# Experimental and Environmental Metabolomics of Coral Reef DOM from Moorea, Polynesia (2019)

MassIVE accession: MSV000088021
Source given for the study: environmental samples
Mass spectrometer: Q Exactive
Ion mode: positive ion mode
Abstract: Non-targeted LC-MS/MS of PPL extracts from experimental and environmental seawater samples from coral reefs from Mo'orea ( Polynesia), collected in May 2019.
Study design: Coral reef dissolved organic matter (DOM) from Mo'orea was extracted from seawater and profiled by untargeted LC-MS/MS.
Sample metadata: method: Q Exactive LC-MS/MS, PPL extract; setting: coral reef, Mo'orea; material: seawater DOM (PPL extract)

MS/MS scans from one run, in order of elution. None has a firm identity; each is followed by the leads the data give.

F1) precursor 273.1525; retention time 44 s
93.0700 (100)(C7H9+) 273.1515 (75)(C14H25O3S+ precursor) 133.1013 (55) 99.0441 (45)(C5H7O2+) 109.0649 (26)(C7H9O+)
211.1331 (26)(C12H19O3+ (C2H6S lost)) 151.1119 (25)(C10H15O+) 95.0492 (24)(C6H7O+) 169.1225 (20)(C10H17O2+) 153.0911 (14)(C9H13O2+)
105.0700 (10)(C8H9+) 135.0805 (10) 127.0577 (10)(C7H11S+) 107.0856 (7)(C8H11+) 109.1012 (7)(C8H13+)
91.0543 (7)(C7H7+) 125.0598 (6)(C7H9O2+) 95.0855 (6)(C7H11+) 193.1226 (6)(C12H17O2+ (C2H8OS lost)) 175.1119 (6)(C12H15O+ (C2H10O2S lost))
127.0754 (6)(C7H11O2+) 81.0701 (5)(C6H9+)
Assignment: Best ion formula, uncertain: C14H25O3S+. Confidence 0.76.

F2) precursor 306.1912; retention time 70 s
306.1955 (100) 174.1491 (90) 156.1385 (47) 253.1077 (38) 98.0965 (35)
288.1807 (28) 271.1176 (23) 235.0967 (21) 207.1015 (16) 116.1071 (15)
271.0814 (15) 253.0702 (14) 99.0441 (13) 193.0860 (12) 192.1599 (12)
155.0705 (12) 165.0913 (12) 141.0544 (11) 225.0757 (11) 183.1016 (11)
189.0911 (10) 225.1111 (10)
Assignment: Neutral losses: H2O to 288.1807, C5H8O4 to 174.1491. By mass alone: 174.1491 C9H20NO2+, 156.1385 C9H18NO+, 116.1071 C6H14NO+, 99.0441 C5H7O2+, 98.0965 C6H12N+.

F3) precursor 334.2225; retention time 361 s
183.1016 (100)(C10H15O3+) 125.0597 (94)(C7H9O2+) 165.0910 (51)(C10H13O2+) 299.1313 (45) 139.0753 (31)(C8H11O2+)
83.0493 (20)(C5H7O+) 101.0597 (15)(C5H9O2+) 97.0648 (14)(C6H9O+) 317.1423 (14) 135.1015 (13)(C6H15O3+)
123.0804 (12) 271.1363 (11) 147.0804 (9)(C10H11O+) 109.0648 (9)(C7H9O+) 95.0855 (8)(C7H11+)
93.0699 (7)(C7H9+) 137.0961 (7)(C9H13O+) 95.0492 (7)(C6H7O+) 281.1200 (6) 119.0855 (6)(C9H11+)
153.0910 (6)(C9H13O2+) 105.0699 (6)(C8H9+)
Assignment: Likely formula C16H28O6 ([M+NH4]+, ion C16H32NO6+). Confidence 0.90.

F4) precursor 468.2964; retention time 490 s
183.1018 (100)(C10H15O3+) 99.0441 (65)(C5H7O2+) 415.2523 (63) 165.0912 (54)(C10H13O2+) 433.2668 (53)
109.0649 (46)(C7H9O+) 167.1068 (40)(C10H15O2+) 123.0805 (35) 149.0963 (34) 209.1170 (34)(C12H17O3+)
95.0492 (33)(C6H7O+) 107.0856 (32)(C8H11+) 125.0598 (30)(C7H9O2+) 397.2402 (29) 135.0805 (28)
93.0700 (27)(C7H9+) 205.1225 (27)(C13H17O2+) 267.1589 (27)(C15H23O4+) 85.0649 (27)(C5H9O+) 153.0912 (26)(C9H13O2+)
133.1012 (26) 95.0856 (26)(C7H11+)
Assignment: Likely formula C25H38O7 ([M+NH4]+, ion C25H42NO7+). Confidence 0.87.

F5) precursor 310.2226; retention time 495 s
117.0910 (100)(C6H13O2+) 89.0598 (26)(C4H9O2+) 103.0754 (12)(C5H11O2+) 275.1645 (11) 87.0441 (11)(C4H7O2+)
145.1224 (11)(C8H17O2+) 103.0390 (9)(C4H7O3+) 293.1716 (8) 105.0700 (8)(C8H9+) 131.1067 (7)(C7H15O2+)
257.1538 (6) 203.1279 (6) 135.0805 (6) 99.0441 (5)(C5H7O2+) 93.0700 (5)(C7H9+)
161.0962 (4)(C11H13O+) 175.1120 (4) 107.0855 (4) 149.0963 (3) 109.0649 (3)
167.1068 (3) 133.1013 (3)
Assignment: Likely formula C14H28O6 ([M+NH4]+, ion C14H32NO6+). Confidence 0.89.
Possible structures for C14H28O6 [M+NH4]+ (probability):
- CCCCOCCOCCOCC(=O)OCCOCC (in silico) 0.08
- ethyl 2-[2-[2-(2-butoxyethoxy)ethoxy]ethoxy]acetate, CCCCOCCOCCOCCOCC(=O)OCC 0.05
- none of these 0.87

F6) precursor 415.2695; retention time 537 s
225.1487 (100)(C13H21O3+) 207.1381 (49)(C13H19O2+) 111.0805 (29)(C7H11O+) 139.0755 (25)(C8H11O2+) 99.0441 (23)(C5H7O2+)
95.0856 (21)(C7H11+) 183.1019 (21)(C10H15O3+) 179.1431 (20)(C12H19O+) 107.0856 (17)(C8H11+) 157.0860 (17)(C8H13O3+)
93.0700 (17)(C7H9+) 109.0649 (15)(C7H9O+) 123.0804 (15) 151.1119 (15)(C10H15O+) 147.1170 (15)(C11H15+)
133.1013 (15) 161.1327 (14)(C12H17+) 165.0912 (14)(C10H13O2+) 119.0857 (13)(C9H11+) 127.0755 (13)(C7H11O2+)
184.1053 (13) 189.1275 (13)(C13H17O+)
Assignment: Likely formula C22H38O7 ([M+H]+, ion C22H39O7+). Confidence 0.83.

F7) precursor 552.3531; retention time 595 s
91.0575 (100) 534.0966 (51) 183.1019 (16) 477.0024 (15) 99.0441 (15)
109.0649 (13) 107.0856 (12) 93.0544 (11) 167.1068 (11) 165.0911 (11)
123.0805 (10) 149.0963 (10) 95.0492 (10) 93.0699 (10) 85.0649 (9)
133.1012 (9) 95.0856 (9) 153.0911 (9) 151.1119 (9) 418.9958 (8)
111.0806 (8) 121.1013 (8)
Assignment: Ion formula C30H50NO8+; adduct and structure open. This scan alone may not settle the call. Some main peaks are unassigned, so the spectrum may be mixed.

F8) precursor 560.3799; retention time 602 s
251.1644 (100)(C15H23O3+) 233.1538 (54)(C15H21O2+) 191.1431 (27)(C13H19O+) 215.1434 (25)(C15H19O+) 99.0441 (20)(C5H7O2+)
175.1119 (20)(C12H15O+) 199.1327 (18)(C11H19O3+) 109.0649 (18)(C7H9O+) 269.1750 (17)(C15H25O4+) 173.1325 (16)(C13H17+)
95.0856 (13)(C7H11+) 151.1118 (12)(C10H15O+) 123.0805 (12) 197.1327 (12)(C15H17+) 85.0649 (12)(C5H9O+)
135.0805 (11) 133.1012 (10) 183.1019 (10)(C10H15O3+) 107.0856 (10)(C8H11+) 93.0700 (10)(C7H9+)
153.0912 (9)(C9H13O2+) 95.0492 (9)(C6H7O+)
Assignment: Likely formula C29H50O9 ([M+NH4]+, ion C29H54NO9+). This scan alone may not settle the call. Confidence 0.88.

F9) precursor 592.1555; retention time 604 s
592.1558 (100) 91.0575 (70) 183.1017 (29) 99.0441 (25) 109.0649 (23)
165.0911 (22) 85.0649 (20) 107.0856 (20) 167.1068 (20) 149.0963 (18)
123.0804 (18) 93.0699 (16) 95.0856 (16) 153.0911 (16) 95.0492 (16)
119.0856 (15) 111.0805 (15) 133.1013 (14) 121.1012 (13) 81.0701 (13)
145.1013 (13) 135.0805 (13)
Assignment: By mass alone: 167.1068 C10H15O2+, 165.0911 C10H13O2+, 153.0911 C9H13O2+, 119.0856 C9H11+, 111.0805 C7H11O+, 109.0649 C7H9O+, 107.0856 C8H11+, 99.0441 C5H7O2+, 95.0856 C7H11+, 95.0492 C6H7O+, 93.0699 C7H9+, 85.0649 C5H9O+, 81.0701 C6H9+.

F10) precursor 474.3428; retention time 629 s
207.1381 (100)(C13H19O2+) 225.1486 (57)(C13H21O3+) 107.0856 (54)(C8H11+) 85.0649 (51)(C5H9O+) 154.1228 (49)(C9H16NO+)
149.0963 (49) 95.0856 (43)(C7H11+) 109.0649 (42)(C7H9O+) 167.1069 (38)(C10H15O2+) 111.0805 (37)(C7H11O+)
217.1590 (36)(C15H21O+) 121.1013 (35) 125.0962 (35)(C8H13O+) 123.0805 (34) 99.0441 (34)(C5H7O2+)
235.1696 (33)(C15H23O2+) 121.0649 (32)(C8H9O+) 93.0700 (32)(C7H9+) 105.0700 (31)(C8H9+) 133.1013 (30)
147.1170 (29)(C11H15+) 81.0701 (28)(C6H9+)
Assignment: Best ion formula, uncertain: C25H48NO7+. Another ion of the same compound would help confirm this. Confidence 0.79.

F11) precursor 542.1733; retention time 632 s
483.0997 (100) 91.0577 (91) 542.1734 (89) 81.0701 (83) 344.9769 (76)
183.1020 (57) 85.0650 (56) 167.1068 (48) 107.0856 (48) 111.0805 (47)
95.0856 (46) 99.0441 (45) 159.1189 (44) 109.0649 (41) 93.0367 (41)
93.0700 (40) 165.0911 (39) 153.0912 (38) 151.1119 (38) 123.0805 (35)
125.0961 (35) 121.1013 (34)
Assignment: Neutral losses: C3H9N to 483.0997. By mass alone: 167.1068 C10H15O2+, 165.0911 C10H13O2+, 153.0912 C9H13O2+, 151.1119 C10H15O+, 125.0961 C8H13O+, 111.0805 C7H11O+, 109.0649 C7H9O+, 107.0856 C8H11+, 99.0441 C5H7O2+, 95.0856 C7H11+, 93.0700 C7H9+, 85.0650 C5H9O+, 81.0701 C6H9+.

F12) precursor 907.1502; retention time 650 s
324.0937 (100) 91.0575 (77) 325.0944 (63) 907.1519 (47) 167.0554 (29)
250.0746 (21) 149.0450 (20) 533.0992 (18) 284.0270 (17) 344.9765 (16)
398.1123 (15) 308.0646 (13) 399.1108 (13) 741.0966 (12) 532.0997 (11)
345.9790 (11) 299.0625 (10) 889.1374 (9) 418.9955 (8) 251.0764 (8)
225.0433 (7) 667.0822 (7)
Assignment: Unknown.

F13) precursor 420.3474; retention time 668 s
199.1331 (100)(C11H19O3+) 183.1382 (17)(C11H19O2+) 327.2532 (14) 158.1177 (12)(C8H16NO2+) 109.1012 (11)(C8H13+)
103.0755 (11)(C5H11O2+) 140.1071 (11)(C8H14NO+) 111.1170 (8)(C8H15+) 185.1177 (8)(C10H17O3+) 95.0857 (7)(C7H11+)
127.1118 (7)(C8H15O+) 259.1908 (7) 81.0702 (5)(C6H9+) 129.1274 (4)(C8H17O+) 99.0805 (4)
107.0854 (4) 121.1015 (4)
Assignment: Likely formula C26H45NO3 ([M+H]+, ion C26H46NO3+). Confidence 0.81.

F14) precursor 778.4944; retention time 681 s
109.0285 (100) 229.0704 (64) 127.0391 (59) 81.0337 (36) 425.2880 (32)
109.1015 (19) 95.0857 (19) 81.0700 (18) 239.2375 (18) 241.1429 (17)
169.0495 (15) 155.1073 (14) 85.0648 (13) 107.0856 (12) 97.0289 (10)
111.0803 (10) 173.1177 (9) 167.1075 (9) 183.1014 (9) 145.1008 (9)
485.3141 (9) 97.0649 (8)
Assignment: By mass alone: 173.1177 C9H17O3+, 169.0495 C8H9O4+, 127.0391 C6H7O3+, 111.0803 C7H11O+, 109.1015 C8H13+, 109.0285 C6H5O2+, 107.0856 C8H11+, 97.0649 C6H9O+, 97.0289 C5H5O2+, 95.0857 C7H11+, 85.0648 C5H9O+, 81.0700 C6H9+, 81.0337 C5H5O+.

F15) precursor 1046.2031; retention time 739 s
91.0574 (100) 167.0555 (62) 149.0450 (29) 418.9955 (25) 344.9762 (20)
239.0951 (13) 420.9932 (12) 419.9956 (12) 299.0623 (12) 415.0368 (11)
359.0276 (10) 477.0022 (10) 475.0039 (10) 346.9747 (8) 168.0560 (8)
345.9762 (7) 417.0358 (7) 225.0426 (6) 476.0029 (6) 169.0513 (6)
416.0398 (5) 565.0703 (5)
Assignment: Likely siloxane background ion. Confidence 0.95.
